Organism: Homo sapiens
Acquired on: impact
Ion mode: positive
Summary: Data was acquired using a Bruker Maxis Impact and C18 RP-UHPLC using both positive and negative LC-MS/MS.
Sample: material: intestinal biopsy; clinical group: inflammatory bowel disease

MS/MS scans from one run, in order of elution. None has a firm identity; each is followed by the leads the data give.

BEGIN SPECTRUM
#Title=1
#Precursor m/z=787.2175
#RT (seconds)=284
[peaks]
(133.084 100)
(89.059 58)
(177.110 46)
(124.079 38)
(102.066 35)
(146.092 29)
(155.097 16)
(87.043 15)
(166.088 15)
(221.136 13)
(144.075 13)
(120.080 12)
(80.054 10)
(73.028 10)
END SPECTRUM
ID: Small ions: 144.075 C5H10N3O2+, 120.080 C8H10N+, 89.059 C4H9O2+, 87.043 C4H7O2+, 73.028 C3H5O2+. Commonly read as 89.059 (polyethylene glycol unit), though other structures fit.

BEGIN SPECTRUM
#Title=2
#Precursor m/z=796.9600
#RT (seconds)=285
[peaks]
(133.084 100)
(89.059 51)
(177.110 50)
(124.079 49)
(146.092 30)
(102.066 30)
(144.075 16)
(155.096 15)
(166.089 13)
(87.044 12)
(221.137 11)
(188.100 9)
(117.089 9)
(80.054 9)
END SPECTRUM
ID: Small ions: 144.075 C5H10N3O2+, 117.089 C6H13O2+.

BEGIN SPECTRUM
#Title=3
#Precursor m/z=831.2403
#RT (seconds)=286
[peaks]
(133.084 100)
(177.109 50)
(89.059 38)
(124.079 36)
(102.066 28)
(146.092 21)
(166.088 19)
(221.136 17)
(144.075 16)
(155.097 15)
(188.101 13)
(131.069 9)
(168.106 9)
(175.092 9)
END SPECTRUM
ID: Small ions: 144.075 C5H10N3O2+, 131.069 C6H11O3+, 89.059 C4H9O2+. Commonly read as 89.059 (polyethylene glycol unit), though other structures fit.

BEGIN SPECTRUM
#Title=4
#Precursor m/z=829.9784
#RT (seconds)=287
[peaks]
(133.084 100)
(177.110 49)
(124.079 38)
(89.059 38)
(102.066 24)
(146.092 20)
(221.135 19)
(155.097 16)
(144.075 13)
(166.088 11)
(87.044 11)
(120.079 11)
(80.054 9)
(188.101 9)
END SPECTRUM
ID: Small ions: 144.075 C5H10N3O2+, 120.079 C8H10N+, 89.059 C4H9O2+, 87.044 C4H7O2+. Commonly read as 89.059 (polyethylene glycol unit), though other structures fit.

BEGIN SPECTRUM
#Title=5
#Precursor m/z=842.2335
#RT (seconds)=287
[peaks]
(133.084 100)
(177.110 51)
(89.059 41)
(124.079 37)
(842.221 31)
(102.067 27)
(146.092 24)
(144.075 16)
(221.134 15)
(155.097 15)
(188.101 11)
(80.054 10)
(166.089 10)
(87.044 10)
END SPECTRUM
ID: Small ions: 144.075 C5H10N3O2+, 89.059 C4H9O2+, 87.044 C4H7O2+. Commonly read as 89.059 (polyethylene glycol unit), though other structures fit.

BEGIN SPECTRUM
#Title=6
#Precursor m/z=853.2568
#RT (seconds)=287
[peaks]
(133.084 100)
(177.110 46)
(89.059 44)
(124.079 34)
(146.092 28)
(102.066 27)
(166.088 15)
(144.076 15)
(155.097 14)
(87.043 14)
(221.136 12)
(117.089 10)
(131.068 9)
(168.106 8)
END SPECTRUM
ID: Small ions: 87.043 C4H7O2+.

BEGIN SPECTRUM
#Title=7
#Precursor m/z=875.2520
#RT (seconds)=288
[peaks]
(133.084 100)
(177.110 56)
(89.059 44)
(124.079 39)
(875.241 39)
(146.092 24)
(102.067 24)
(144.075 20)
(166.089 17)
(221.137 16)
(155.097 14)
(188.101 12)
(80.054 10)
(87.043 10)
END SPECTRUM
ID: Small ions: 144.075 C5H10N3O2+, 89.059 C4H9O2+, 87.043 C4H7O2+. Commonly read as 89.059 (polyethylene glycol unit), though other structures fit.

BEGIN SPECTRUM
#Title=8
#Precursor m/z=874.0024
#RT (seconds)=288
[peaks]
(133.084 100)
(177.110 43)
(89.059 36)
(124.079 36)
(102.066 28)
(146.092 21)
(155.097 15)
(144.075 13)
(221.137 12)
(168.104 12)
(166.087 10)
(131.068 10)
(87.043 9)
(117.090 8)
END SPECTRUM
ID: Small ions: 144.075 C5H10N3O2+, 117.090 C6H13O2+, 89.059 C4H9O2+, 87.043 C4H7O2+. Commonly read as 89.059 (polyethylene glycol unit), though other structures fit.

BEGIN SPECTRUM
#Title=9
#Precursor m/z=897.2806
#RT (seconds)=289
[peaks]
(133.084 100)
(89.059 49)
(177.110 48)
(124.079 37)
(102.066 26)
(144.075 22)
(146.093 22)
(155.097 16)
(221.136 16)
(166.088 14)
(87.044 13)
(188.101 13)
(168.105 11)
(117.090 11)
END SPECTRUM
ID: Small ions: 144.075 C5H10N3O2+, 117.090 C6H13O2+, 89.059 C4H9O2+, 87.044 C4H7O2+. Commonly read as 89.059 (polyethylene glycol unit), though other structures fit.

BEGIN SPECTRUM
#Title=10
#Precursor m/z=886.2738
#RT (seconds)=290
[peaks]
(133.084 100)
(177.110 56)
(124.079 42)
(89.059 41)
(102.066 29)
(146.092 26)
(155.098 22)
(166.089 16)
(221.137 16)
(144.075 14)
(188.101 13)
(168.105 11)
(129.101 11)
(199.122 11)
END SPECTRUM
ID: Small ions: 144.075 C5H10N3O2+, 129.101 C6H13N2O+, 89.059 C4H9O2+. Commonly read as 89.059 (polyethylene glycol unit), though other structures fit.

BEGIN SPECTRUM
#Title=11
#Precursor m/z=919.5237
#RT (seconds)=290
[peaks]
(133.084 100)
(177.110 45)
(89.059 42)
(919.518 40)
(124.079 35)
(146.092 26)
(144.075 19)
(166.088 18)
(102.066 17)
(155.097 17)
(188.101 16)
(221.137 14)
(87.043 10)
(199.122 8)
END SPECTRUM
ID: Small ions: 144.075 C5H10N3O2+, 87.043 C4H7O2+.

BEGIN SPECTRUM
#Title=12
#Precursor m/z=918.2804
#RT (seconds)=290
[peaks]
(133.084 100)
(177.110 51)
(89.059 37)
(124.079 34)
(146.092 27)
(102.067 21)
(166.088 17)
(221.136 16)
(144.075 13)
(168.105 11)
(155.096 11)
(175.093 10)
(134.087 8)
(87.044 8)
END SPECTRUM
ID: Small ions: 144.075 C5H10N3O2+, 89.059 C4H9O2+, 87.044 C4H7O2+. Commonly read as 89.059 (polyethylene glycol unit), though other structures fit.

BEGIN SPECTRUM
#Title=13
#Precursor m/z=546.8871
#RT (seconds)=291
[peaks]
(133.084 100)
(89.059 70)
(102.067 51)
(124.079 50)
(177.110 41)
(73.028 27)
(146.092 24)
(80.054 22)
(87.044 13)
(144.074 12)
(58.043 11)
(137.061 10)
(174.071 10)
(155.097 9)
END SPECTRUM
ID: Small ions: 144.074 C5H10N3O2+, 89.059 C4H9O2+, 87.044 C4H7O2+. Commonly read as 89.059 (polyethylene glycol unit), though other structures fit.

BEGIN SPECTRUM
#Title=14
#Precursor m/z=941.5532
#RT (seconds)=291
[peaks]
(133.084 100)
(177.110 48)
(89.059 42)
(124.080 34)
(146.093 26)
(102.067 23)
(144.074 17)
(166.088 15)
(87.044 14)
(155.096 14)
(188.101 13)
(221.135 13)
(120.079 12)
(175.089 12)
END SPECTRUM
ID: Small ions: 120.079 C8H10N+, 89.059 C4H9O2+. Commonly read as 89.059 (polyethylene glycol unit), though other structures fit.

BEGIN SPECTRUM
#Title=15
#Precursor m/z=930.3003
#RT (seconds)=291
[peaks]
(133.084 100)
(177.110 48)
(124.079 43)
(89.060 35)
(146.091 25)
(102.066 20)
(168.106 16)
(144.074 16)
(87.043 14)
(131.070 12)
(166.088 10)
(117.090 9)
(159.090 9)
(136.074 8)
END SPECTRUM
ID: Small ions: 159.090 C10H11N2+, 136.074 C8H10NO+, 117.090 C6H13O2+, 87.043 C4H7O2+.

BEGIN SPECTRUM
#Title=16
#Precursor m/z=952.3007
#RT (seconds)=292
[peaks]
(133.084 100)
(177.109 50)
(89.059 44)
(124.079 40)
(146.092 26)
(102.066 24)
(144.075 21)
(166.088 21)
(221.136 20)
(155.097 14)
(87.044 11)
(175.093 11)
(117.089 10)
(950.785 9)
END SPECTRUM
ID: Small ions: 144.075 C5H10N3O2+, 89.059 C4H9O2+. Commonly read as 89.059 (polyethylene glycol unit), though other structures fit.

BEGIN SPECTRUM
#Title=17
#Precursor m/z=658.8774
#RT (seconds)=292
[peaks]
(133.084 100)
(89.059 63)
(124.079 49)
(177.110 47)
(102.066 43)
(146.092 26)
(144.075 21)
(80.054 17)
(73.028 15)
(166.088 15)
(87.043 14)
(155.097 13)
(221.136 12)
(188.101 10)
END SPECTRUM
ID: Small ions: 144.075 C5H10N3O2+, 89.059 C4H9O2+, 87.043 C4H7O2+, 73.028 C3H5O2+. Commonly read as 89.059 (polyethylene glycol unit), though other structures fit.

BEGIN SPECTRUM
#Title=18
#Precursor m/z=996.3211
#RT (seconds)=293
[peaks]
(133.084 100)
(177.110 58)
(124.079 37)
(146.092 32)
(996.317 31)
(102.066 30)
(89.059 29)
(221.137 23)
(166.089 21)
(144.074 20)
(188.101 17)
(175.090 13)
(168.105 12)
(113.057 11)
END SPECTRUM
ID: Unknown.

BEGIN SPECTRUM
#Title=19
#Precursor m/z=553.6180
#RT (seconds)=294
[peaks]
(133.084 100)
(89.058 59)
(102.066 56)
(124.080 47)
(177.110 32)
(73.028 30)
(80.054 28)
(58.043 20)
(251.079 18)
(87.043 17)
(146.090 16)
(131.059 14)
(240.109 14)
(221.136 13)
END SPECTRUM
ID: Small ions: 131.059 C8H7N2+, 89.058 C4H9O2+, 87.043 C4H7O2+, 73.028 C3H5O2+. Commonly read as 89.058 (polyethylene glycol unit), though other structures fit.

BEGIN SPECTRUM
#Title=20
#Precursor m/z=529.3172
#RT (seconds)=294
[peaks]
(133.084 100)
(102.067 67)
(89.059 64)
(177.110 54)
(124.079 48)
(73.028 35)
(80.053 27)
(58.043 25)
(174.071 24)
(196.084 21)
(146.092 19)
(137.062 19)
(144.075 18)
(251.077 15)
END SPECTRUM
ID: Best ion formula, uncertain: C24H49O12+. This ion alone may not settle the call. Confidence 0.77.
Assigned peaks: 89.059: C4H9O2+ | 73.028: C3H5O2+

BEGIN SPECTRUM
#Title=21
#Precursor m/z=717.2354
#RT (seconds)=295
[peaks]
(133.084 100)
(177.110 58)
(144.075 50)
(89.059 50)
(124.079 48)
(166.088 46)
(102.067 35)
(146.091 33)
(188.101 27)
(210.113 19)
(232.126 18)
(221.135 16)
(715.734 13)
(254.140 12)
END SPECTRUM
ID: Small ions: 144.075 C5H10N3O2+, 89.059 C4H9O2+. Commonly read as 89.059 (polyethylene glycol unit), though other structures fit.

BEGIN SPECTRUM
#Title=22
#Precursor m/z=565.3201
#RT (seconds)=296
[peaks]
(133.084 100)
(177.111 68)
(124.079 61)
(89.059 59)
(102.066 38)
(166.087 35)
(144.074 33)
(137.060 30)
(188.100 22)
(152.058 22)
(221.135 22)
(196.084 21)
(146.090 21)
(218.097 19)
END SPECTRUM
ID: Best ion formula, uncertain: C33H45N2O6+. This spectrum alone may not be enough to confirm it. Confidence 0.62.
Assigned peaks: 221.135: C10H21O5+

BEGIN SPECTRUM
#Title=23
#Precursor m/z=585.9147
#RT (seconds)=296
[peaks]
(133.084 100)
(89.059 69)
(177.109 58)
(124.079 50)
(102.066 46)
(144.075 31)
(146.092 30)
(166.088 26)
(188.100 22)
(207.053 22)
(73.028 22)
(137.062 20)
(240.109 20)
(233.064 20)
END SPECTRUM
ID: Small ions: 144.075 C5H10N3O2+, 89.059 C4H9O2+, 73.028 C3H5O2+. Commonly read as 89.059 (polyethylene glycol unit), though other structures fit.

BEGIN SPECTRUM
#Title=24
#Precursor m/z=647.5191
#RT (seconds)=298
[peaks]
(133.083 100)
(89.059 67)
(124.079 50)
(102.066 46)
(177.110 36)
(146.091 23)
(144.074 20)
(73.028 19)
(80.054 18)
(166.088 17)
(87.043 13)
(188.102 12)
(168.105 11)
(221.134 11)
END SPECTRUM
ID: Small ions: 89.059 C4H9O2+, 87.043 C4H7O2+. Commonly read as 89.059 (polyethylene glycol unit), though other structures fit.

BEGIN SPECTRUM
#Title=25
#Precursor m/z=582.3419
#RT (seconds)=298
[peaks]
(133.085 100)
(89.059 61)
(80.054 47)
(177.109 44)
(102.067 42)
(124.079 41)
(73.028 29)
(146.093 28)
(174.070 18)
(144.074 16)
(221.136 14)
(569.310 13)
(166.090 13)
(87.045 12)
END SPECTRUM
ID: Small ions: 89.059 C4H9O2+, 73.028 C3H5O2+. Commonly read as 89.059 (polyethylene glycol unit), though other structures fit.

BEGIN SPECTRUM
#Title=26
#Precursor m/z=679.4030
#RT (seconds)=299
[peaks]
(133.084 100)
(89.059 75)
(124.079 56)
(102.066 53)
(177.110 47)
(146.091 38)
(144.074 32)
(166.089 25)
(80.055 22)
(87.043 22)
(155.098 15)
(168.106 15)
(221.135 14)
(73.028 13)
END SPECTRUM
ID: [M+H]+ of C30H62O16; a weak lead is HO-PEG15-OH, OCCOCCOCCOCCOCCOCCOCCOCCOCCOCCOCCOCCOCCOCCOCCO or something close to it. This spectrum alone may not be enough to confirm it. Confidence 0.53.
Assigned peaks: 89.059: C4H9O2+ | 87.043: C4H7O2+ | 73.028: C3H5O2+
Possible structures for C30H62O16 [M+H]+ (probability): HO-PEG15-OH, OCCOCCOCCOCCOCCOCCOCCOCCOCCOCCOCCOCCOCCOCCOCCO: 0.33 | not listed: 0.67

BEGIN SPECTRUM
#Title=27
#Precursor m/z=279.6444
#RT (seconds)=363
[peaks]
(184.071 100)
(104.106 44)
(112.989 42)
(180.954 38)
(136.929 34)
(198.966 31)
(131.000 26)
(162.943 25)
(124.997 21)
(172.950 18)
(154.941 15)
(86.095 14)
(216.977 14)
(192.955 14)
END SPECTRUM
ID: Unassigned.

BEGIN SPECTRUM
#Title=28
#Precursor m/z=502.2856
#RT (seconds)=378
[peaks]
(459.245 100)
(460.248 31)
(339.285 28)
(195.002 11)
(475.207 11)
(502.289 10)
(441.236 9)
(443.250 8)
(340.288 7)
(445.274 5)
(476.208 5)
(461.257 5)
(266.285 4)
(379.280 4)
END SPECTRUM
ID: Composition C23H46NNaO7P+; not identified further.

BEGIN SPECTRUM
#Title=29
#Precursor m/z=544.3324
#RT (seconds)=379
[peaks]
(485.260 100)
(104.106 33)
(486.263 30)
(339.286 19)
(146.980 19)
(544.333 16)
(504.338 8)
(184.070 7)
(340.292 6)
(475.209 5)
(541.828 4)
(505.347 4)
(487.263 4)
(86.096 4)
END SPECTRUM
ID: Composition C26H52NNaO7P+; not identified further.
